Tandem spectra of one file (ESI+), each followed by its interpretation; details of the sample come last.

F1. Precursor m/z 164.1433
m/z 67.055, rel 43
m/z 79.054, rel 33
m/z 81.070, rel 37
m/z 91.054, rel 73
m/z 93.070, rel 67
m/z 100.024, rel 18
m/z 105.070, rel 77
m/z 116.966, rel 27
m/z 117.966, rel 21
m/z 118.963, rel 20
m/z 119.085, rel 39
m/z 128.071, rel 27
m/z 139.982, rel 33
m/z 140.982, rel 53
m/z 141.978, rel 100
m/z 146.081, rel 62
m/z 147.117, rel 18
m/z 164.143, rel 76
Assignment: Composition C11H18N+; not identified further. Retention 1.8 min.

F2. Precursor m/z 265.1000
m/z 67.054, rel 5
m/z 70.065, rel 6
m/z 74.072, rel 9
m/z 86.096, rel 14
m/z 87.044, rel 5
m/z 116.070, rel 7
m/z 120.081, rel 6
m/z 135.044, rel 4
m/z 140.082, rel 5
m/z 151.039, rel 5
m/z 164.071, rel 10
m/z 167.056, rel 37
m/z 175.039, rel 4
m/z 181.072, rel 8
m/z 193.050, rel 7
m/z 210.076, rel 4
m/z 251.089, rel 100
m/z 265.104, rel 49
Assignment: Small ions: 140.082 C6H10N3O+, 120.081 C8H10N+, 87.044 C4H7O2+, 86.096 C5H12N+, 70.065 C4H8N+, 67.054 C5H7+. Retention 1.6 min.

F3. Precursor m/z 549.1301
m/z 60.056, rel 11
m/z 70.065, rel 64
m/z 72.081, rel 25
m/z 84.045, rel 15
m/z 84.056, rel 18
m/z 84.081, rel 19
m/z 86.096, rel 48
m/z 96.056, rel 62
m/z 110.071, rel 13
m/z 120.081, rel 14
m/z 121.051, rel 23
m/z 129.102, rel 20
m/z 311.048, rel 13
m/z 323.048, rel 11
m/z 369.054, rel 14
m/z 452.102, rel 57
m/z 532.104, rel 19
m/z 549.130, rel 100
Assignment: Neutral losses: NH3 to 532.104. Formula candidates: C19H25N4O15+ 0.76; C20H29N4O10S2+ 0.19. Assuming C19H25N4O15+: main product ions: 532.104 C19H22N3O15+, 311.048 C7H11N4O10+, 129.102 C6H13N2O+, 121.051 C5H5N4+, 120.081 C8H10N+, 110.071 C5H8N3+, 96.056 C4H6N3+, 86.096 C5H12N+, 84.081 C5H10N+, 84.056 C3H6N3+, 84.045 C4H6NO+, 72.081 C4H10N+, 70.065 C4H8N+. Retention 1.8 min.

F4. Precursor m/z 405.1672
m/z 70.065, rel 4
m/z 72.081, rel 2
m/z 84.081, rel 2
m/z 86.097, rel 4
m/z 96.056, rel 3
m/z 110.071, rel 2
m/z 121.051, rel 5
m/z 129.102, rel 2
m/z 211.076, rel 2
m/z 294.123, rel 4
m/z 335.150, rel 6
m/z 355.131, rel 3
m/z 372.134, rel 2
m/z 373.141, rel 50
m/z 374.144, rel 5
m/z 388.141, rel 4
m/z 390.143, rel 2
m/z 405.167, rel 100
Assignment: C21H21N6O3+; most likely C21H20N6O3 as [M+H]+. No structure assigned. Retention 1.8 min.
Fragment ions: m/z 70.065 C4H8N+; m/z 86.097 C5H12N+; m/z 96.056 C4H6N3+; m/z 110.071 C5H8N3+; m/z 121.051 C5H5N4+; m/z 294.123 C17H16N3O2+; m/z 335.150 C19H19N4O2+ (C2H2N2O lost); m/z 355.131 C20H15N6O+ (CH6O2 lost); m/z 373.141 C20H17N6O2+ (CH4O lost); m/z 388.141 C21H18N5O3+ (NH3 lost); m/z 405.167 C21H21N6O3+ precursor

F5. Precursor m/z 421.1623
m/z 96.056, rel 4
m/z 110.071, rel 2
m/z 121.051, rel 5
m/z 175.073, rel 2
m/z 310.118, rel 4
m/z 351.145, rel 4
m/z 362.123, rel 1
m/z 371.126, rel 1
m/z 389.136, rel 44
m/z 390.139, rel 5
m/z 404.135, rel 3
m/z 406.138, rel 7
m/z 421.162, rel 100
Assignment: Neutral losses: CH4O to 389.136. Small ions: 121.051 C5H5N4+, 96.056 C4H6N3+. Formula candidates: C21H21N6O4+ 0.09. Retention 1.6 min.

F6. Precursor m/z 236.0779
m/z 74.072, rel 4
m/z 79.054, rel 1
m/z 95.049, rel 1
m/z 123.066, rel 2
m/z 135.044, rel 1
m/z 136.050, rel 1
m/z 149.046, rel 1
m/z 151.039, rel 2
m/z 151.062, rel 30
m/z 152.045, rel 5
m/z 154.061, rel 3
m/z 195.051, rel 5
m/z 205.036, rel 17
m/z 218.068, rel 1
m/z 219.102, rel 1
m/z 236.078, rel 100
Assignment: C9H10N5O3+; most likely C9H9N5O3 as [M+H]+. No structure assigned. Retention 1.7 min.
Fragment ions: m/z 123.066 C5H7N4+; m/z 149.046 C6H5N4O+ (C3H5NO2 lost); m/z 151.062 C6H7N4O+ (C3H3NO2 lost); m/z 152.045 C6H6N3O2+ (C3H4N2O lost); m/z 154.061 C6H8N3O2+ (C3H2N2O lost); m/z 195.051 C7H7N4O3+ (C2H3N lost); m/z 205.036 C8H5N4O3+ (CH5N lost); m/z 236.078 C9H10N5O3+ precursor

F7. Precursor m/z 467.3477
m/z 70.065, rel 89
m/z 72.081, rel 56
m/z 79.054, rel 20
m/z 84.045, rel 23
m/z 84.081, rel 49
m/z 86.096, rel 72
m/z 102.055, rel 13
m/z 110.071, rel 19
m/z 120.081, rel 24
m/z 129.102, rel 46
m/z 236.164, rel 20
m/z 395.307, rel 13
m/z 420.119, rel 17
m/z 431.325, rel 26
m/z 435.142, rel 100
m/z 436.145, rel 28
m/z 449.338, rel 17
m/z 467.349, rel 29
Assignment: Ion formula probably C26H47N2O5+. Another ion of the same compound would help confirm this. Retention 1.7 min.
Fragment ions: m/z 70.065 C4H8N+; m/z 72.081 C4H10N+; m/z 79.054 C6H7+; m/z 84.045 C4H6NO+; m/z 84.081 C5H10N+; m/z 86.096 C5H12N+; m/z 102.055 C4H8NO2+; m/z 120.081 C8H10N+; m/z 129.102 C6H13N2O+; m/z 236.164 C14H22NO2+; m/z 395.307 C26H39N2O+ (H8O4 lost); m/z 431.325 C26H43N2O3+ (2 H2O lost); m/z 449.338 C26H45N2O4+ (H2O lost); m/z 467.349 C26H47N2O5+ precursor

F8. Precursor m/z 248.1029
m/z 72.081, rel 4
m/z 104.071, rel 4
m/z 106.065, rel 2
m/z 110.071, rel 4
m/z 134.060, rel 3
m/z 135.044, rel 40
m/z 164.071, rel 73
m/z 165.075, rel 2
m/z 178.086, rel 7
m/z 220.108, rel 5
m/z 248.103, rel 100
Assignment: C12H14N3O3+; most likely C12H13N3O3 as [M+H]+. No structure assigned. Retention 1.6 min.
Candidates for C12H13N3O3 [M+H]+, with the chance of each: CN=C1NC(=O)C(Cc2ccc3c(c2)OCO3)N1 (in silico) (0.16); CN1C(=N)NC(=O)C1Cc1ccc2c(c1)OCO2 (in silico) (0.05); CN=C1NC(=O)C(C)(c2ccc3c(c2)OCO3)N1 (0.04); something else (0.75)
Fragment ions: m/z 72.081 C4H10N+; m/z 104.071 C4H10NO2+; m/z 110.071 C5H8N3+; m/z 134.060 C8H8NO+; m/z 135.044 C8H7O2+; m/z 164.071 C9H10NO2+ (C3H4N2O lost); m/z 178.086 C10H12NO2+ (C2H2N2O lost); m/z 220.108 C11H14N3O2+ (CO lost); m/z 248.103 C12H14N3O3+ precursor

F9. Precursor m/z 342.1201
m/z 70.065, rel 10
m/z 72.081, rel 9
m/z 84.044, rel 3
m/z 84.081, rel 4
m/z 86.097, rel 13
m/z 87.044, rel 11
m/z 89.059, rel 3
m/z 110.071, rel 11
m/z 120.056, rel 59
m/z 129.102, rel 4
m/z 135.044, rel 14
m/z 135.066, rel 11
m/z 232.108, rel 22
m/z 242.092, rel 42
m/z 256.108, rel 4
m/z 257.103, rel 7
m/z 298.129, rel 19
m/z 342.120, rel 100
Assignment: Tentatively CNC1=NC(=Nc2nc(Cc3ccc4c(c3)OCO4)cn2C)C(=O)O1 (C16H15N5O4, [M+H]+). Retention 1.5 min.
Candidates for C16H15N5O4 [M+H]+, with the chance of each: CNC1=NC(=Nc2nc(Cc3ccc4c(c3)OCO4)cn2C)C(=O)O1 (0.52); clathridine A, CN1C(=O)N=C(Nc2nc(Cc3ccc4c(c3)OCO4)cn2C)C1=O (0.11); something else (0.37)
Fragment ions: m/z 70.065 C4H8N+; m/z 72.081 C4H10N+; m/z 84.044 C4H6NO+; m/z 84.081 C5H10N+; m/z 87.044 C4H7O2+; m/z 110.071 C5H8N3+; m/z 120.056 C6H6N3+; m/z 135.044 C8H7O2+; m/z 135.066 C6H7N4+; m/z 232.108 C12H14N3O2+; m/z 242.092 C13H12N3O2+; m/z 256.108 C14H14N3O2+ (C2H2N2O2 lost); m/z 257.103 C13H13N4O2+ (C3H3NO2 lost); m/z 298.129 C15H16N5O2+ (CO2 lost); m/z 342.120 C16H16N5O4+ precursor

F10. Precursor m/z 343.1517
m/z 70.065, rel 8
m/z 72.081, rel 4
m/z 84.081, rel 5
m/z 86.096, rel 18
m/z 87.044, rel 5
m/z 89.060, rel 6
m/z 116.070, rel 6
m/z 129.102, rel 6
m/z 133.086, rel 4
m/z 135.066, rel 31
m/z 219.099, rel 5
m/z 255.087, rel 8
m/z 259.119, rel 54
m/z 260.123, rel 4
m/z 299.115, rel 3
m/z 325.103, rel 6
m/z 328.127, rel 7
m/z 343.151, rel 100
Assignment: Small ions: 135.066 C6H7N4+, 133.086 C6H13O3+, 129.102 C6H13N2O+, 116.070 C5H10NO2+, 89.060 C4H9O2+, 87.044 C4H7O2+, 86.096 C5H12N+, 84.081 C5H10N+, 72.081 C4H10N+, 70.065 C4H8N+. Retention 1.8 min.

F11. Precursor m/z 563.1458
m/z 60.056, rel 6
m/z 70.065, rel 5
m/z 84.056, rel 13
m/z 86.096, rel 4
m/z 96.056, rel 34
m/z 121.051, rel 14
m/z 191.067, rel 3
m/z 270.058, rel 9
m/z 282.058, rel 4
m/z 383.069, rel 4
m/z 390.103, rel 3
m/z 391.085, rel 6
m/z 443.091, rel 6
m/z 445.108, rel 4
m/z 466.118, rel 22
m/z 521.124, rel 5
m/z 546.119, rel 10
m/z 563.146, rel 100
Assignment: Neutral losses: NH3 to 546.119. Formula candidates: C20H27N4O15+ 0.69; C26H29Cl2N4O6+ 0.11. Assuming C20H27N4O15+: fragments: 546.119 C20H24N3O15+, 521.124 C19H25N2O15+, 466.118 C17H24NO14+, 445.108 C17H21N2O12+, 390.103 C15H20NO11+, 191.067 C6H11N2O5+, 121.051 C5H5N4+, 96.056 C4H6N3+, 86.096 C5H12N+, 84.056 C3H6N3+, 70.065 C4H8N+. Retention 1.8 min.

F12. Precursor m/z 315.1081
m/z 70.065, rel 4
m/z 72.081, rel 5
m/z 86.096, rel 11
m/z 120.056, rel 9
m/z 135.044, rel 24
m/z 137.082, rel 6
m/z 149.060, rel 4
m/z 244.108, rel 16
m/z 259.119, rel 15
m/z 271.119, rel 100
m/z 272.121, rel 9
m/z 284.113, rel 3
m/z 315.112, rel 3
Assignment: Neutral losses: CO2 to 271.119. Small ions: 137.082 C6H9N4+, 120.056 C6H6N3+, 86.096 C5H12N+. Formula candidates: C15H15N4O4+ 0.38. Retention 1.8 min.

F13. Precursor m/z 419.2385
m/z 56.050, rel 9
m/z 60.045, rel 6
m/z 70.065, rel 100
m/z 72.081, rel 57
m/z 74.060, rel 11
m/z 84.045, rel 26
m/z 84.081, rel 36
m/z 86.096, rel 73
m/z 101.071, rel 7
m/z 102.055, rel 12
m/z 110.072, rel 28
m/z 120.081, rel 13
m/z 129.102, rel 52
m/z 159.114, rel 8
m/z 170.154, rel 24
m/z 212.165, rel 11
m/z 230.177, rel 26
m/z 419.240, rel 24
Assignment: C20H31N6O4+; most likely C20H30N6O4 as [M+H]+. No structure assigned. Retention 1.5 min.
Candidates for C20H30N6O4 [M+H]+, with the chance of each: Pro-Arg-Phe, NC(N)=NCCCC(NC(=O)C1CCCN1)C(=O)NC(Cc1ccccc1)C(=O)O (0.19); something else (0.81)
Fragment ions: m/z 56.050 C3H6N+; m/z 60.045 C2H6NO+; m/z 70.065 C4H8N+; m/z 72.081 C4H10N+; m/z 74.060 C3H8NO+; m/z 84.045 C4H6NO+; m/z 84.081 C5H10N+; m/z 86.096 C5H12N+; m/z 101.071 C4H9N2O+; m/z 102.055 C4H8NO2+; m/z 110.072 C5H8N3+; m/z 120.081 C8H10N+; m/z 129.102 C6H13N2O+; m/z 170.154 C10H20NO+; m/z 212.165 C12H22NO2+; m/z 230.177 C15H22N2+•; m/z 419.240 C20H31N6O4+ precursor

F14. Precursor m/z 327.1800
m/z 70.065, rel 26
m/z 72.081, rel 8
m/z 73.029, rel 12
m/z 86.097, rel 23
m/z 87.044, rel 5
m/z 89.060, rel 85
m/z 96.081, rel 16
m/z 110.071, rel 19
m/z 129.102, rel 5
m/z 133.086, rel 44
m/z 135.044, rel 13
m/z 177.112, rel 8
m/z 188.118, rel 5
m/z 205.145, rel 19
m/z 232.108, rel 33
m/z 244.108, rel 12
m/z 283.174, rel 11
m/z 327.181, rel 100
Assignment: Small ions: 133.086 C6H13O3+, 129.102 C6H13N2O+, 110.071 C5H8N3+, 96.081 C6H10N+, 89.060 C4H9O2+, 87.044 C4H7O2+, 86.097 C5H12N+, 73.029 C3H5O2+, 72.081 C4H10N+, 70.065 C4H8N+. Retention 1.8 min.

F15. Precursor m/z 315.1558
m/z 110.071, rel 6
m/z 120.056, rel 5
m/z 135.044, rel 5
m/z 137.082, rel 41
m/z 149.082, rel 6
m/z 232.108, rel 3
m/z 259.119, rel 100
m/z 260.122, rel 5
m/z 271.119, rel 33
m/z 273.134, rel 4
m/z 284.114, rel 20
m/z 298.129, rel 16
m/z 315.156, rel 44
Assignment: C15H19N6O2+; most likely C15H18N6O2 as [M+H]+. No structure assigned. Likely class: Benzodioxoles. Retention 1.7 min.
Fragment ions: m/z 110.071 C5H8N3+; m/z 120.056 C6H6N3+; m/z 135.044 C8H7O2+; m/z 137.082 C6H9N4+; m/z 149.082 C7H9N4+; m/z 259.119 C13H15N4O2+ (C2H4N2 lost); m/z 271.119 C14H15N4O2+ (CH4N2 lost); m/z 273.134 C14H17N4O2+ (CH2N2 lost); m/z 284.114 C14H14N5O2+ (CH5N lost); m/z 298.129 C15H16N5O2+ (NH3 lost); m/z 315.156 C15H19N6O2+ precursor

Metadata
Source given for the study: environmental samples
Instrument: Q Exactive
Preparation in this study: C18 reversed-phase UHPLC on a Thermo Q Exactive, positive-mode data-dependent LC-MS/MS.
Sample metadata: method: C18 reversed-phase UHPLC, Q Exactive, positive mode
Study: EMP 500 Metabolomics
